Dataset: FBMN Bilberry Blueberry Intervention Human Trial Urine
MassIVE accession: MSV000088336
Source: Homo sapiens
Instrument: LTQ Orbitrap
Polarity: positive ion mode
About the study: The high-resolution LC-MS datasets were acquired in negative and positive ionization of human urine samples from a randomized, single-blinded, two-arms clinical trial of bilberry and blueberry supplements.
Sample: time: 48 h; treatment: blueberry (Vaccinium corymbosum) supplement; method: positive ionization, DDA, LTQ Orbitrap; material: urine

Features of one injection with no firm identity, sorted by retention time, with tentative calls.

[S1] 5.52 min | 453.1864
- 435.1754;6 C21H27N2O8+ loss of H2O
- 352.8858;4
- 340.9931;17
- 277.1550;100 C15H21N2O3+ loss of C6H8O6
- 259.1438;21 C15H19N2O2+ loss of C6H10O7
- 200.0394;5
- 197.2146;4
- 197.1220;4
- 197.1013;6 C7H17O6+
- 197.0205;5
- 197.0016;4
- 131.9825;4
- 131.9585;6
- 131.9151;4
Annotation: Tentative composition C21H29N2O9+. Confidence 0.59.

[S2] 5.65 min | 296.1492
- 237.0754;100 C12H13O5+ loss of C3H9N
- 200.0385;8
- 197.1605;5
- 197.1217;5
- 197.0973;6
- 197.0444;5 C9H9O5+ loss of C6H13N
- 197.0172;7
- 153.0547;7 C8H9O3+ loss of C7H13NO2
- 135.0437;9 C8H7O2+ loss of C7H15NO3
- 131.9574;5
- 131.9138;5
- 131.8993;6
- 71.0045;7
- 70.9837;5
- 70.9784;5
- 70.9656;7
- 70.9500;9
- 70.9449;9
- 70.9364;8
- 70.9309;6
- 70.9273;9
- 70.9163;5
Annotation: Tentative composition C15H22NO5+. Confidence 0.83.

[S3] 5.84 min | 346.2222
- 342.8497;9
- 341.0425;6
- 340.9872;29
- 287.1501;12
- 270.2047;6
- 270.1847;6
- 269.1378;15 C14H21O5+ loss of C3H11NO
- 241.1432;100 C13H21O4+ loss of C4H11NO2
- 200.0369;9
- 199.2179;7
- 197.1981;8
- 197.1164;8 C11H17O3+ loss of C6H15NO3
- 197.0969;6
- 197.0542;8
- 196.9963;7
- 196.9783;5
- 185.1174;37 C10H17O3+ loss of C7H15NO3
- 139.1115;13 C9H15O+
- 131.9545;5
- 131.9371;6
- 131.8828;9
- 131.8651;5
Annotation: Tentative composition C17H32NO6+. This scan alone may not settle the call. Confidence 0.82.

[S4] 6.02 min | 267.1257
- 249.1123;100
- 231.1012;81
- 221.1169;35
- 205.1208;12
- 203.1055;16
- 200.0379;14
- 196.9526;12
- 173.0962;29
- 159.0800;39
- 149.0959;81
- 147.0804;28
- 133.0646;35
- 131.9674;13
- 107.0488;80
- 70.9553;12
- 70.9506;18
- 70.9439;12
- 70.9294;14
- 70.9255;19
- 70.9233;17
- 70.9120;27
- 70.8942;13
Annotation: Not annotated.

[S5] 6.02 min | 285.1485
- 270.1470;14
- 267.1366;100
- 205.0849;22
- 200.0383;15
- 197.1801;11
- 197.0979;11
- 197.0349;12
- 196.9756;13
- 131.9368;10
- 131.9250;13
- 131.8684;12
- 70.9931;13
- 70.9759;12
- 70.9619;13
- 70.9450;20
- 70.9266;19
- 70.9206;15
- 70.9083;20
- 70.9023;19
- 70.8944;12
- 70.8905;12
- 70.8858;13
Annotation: Tentative composition C18H21O3+. Some main peaks are unassigned, so the spectrum may be mixed.

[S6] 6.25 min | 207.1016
- 200.0415;8
- 197.2412;6
- 197.1797;6
- 197.0879;6
- 197.0600;8
- 189.1273;7
- 189.0907;12 C12H13O2+ loss of H2O
- 165.0542;16 C9H9O3+ loss of C3H6
- 151.0385;100 C8H7O3+ loss of C4H8
- 131.9885;6
- 131.9336;6
- 107.0485;9 C7H7O+ loss of C5H8O2
- 71.0132;6 C3H3O2+ loss of C9H12O
- 71.0039;6
- 70.9656;10
- 70.9607;11
- 70.9514;7
- 70.9383;8
- 70.9338;7
- 70.9301;8
- 70.9211;10
- 70.9112;7
Annotation: Ion C12H15O3+, likely [M+H]+ of C12H14O3; structure open. Confidence 0.79.

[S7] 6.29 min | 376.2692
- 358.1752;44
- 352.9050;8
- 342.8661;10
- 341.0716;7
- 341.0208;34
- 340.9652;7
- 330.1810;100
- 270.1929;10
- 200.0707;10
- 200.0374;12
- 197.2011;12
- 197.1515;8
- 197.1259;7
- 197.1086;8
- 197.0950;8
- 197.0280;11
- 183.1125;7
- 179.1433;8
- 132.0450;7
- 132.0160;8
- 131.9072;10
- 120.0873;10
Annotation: Tentative composition C19H38NO6+. This scan alone may not settle the call. Some main peaks are unassigned, so the spectrum may be mixed.

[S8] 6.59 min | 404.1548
- 387.1296;8
- 351.1064;9 C17H19O8+ loss of 2 H2O + NH3
- 342.8692;4
- 340.9973;21
- 283.6848;10
- 270.1811;4
- 211.0962;100 C11H15O4+ loss of C6H11NO6
- 200.0366;8
- 197.1989;5
- 197.1490;5
- 197.1189;5
- 197.0613;5
- 197.0167;4
- 196.9841;6
- 193.0848;9 C11H13O3+
- 131.9950;4
- 131.9323;4
- 131.9193;4
- 131.8875;5
- 131.8660;4
- 131.8516;4
Annotation: Tentative composition C17H26NO10+. Confidence 0.89.

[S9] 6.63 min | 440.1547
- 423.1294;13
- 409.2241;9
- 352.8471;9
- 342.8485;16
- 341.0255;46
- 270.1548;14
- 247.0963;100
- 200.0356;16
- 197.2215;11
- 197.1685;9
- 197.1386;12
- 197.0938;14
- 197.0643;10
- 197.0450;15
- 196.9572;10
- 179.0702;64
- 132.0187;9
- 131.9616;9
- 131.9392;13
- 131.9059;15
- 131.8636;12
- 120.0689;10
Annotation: Tentative composition C20H26NO10+.

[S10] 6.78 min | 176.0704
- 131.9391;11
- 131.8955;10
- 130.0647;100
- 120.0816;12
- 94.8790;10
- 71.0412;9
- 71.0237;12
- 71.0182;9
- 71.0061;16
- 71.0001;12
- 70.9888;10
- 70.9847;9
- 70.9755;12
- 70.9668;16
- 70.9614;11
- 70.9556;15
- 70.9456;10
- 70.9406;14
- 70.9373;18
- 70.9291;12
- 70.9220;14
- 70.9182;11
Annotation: Ion C10H10NO2+, likely [M+H]+ of C10H9NO2; structure open. Some main peaks are unassigned, so the spectrum may be mixed.

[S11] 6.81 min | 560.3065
- 525.2646;14
- 507.2574;60 C27H39O9+ loss of 2 H2O + NH3
- 489.2473;39 C27H37O8+ loss of H9NO3
- 474.9330;10
- 471.2365;13 C27H35O7+ loss of H11NO4
- 466.6747;19
- 459.2365;18 C26H35O7+ loss of CH11NO4
- 409.2119;10
- 367.2471;39 C21H35O5+ loss of C6H11NO6
- 352.8418;12
- 349.2370;59 C21H33O4+
- 342.8674;12
- 340.9627;38
- 331.2262;100 C21H31O3+
- 313.2151;62
- 295.2060;23 C21H27O+
- 270.1424;17
- 200.0361;16
- 197.1627;14
- 197.0998;12
- 197.0478;11
- 197.0114;11
Annotation: Tentative composition C27H46NO11+. This ion alone may not settle the call. Confidence 0.58.

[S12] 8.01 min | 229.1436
- 229.1434;32 C12H21O4+ (precursor)
- 211.1326;100 C12H19O3+ loss of H2O
- 200.0345;7
- 199.2206;6
- 197.1062;6
- 197.0492;5
- 197.0437;5
- 196.9898;6
- 131.9447;5
- 131.8799;6
- 70.9940;5
- 70.9836;6
- 70.9668;10
- 70.9509;6
- 70.9423;7
- 70.9382;5
- 70.9316;15
- 70.9273;6
- 70.9096;12
- 70.9044;8
- 70.8969;5
- 70.8923;7
Annotation: Tentative composition C12H21O4+. This scan alone may not settle the call. Confidence 0.81.

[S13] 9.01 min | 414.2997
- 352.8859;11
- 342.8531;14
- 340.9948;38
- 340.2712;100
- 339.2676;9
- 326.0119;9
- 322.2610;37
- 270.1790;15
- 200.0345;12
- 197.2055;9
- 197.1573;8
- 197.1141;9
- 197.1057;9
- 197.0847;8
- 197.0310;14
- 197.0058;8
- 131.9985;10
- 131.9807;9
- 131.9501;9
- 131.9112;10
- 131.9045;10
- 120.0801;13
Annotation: Ion formula C26H40NO3+; adduct and structure open. This scan alone may not settle the call. Some main peaks are unassigned, so the spectrum may be mixed.

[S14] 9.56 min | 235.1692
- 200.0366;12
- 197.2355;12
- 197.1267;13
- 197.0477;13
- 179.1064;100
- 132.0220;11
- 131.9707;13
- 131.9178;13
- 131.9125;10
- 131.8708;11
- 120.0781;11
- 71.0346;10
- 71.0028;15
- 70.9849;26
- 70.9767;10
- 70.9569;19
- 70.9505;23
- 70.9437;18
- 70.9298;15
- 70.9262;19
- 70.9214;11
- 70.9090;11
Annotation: Tentative composition C15H23O2+. Some main peaks are unassigned, so the spectrum may be mixed.

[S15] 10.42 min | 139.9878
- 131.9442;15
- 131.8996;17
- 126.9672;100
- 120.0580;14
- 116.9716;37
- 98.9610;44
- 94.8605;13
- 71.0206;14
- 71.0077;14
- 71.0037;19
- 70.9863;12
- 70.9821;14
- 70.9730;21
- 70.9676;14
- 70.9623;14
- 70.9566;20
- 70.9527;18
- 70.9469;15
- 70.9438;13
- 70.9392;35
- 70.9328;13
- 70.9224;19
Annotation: Reads as inorganic or metal-containing ion. Confidence 0.80.

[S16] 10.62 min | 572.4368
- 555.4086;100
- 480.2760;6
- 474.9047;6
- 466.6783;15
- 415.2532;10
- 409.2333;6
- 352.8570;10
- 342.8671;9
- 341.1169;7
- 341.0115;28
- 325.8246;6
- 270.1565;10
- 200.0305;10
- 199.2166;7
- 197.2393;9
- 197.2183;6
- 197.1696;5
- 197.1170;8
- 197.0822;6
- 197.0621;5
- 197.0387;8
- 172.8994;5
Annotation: Neutral losses: NH3 to 555.4086.

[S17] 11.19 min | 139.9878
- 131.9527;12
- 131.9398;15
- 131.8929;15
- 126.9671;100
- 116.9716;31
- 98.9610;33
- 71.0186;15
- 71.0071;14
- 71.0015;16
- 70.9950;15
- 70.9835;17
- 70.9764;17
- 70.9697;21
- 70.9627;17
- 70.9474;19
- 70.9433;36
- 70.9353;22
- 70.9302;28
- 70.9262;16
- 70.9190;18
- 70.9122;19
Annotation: Reads as inorganic or metal-containing ion. Confidence 0.80.
